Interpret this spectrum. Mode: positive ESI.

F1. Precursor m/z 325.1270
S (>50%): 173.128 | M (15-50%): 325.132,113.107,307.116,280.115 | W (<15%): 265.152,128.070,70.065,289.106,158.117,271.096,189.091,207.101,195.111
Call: Mass differences fit H2O to 307.116. Fragments with one fitting formula: 173.128 C8H17N2O2+, 158.117 C8H16NO2+, 128.070 C6H10NO2+, 113.107 C6H13N2+, 70.065 C4H8N+. No confident formula. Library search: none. Observed at 0.7 min.

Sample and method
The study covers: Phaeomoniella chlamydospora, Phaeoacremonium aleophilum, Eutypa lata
Mass spectrometer: Q Exactive
Sample metadata: material: fungal culture extract
Title: Fungal Siderophores
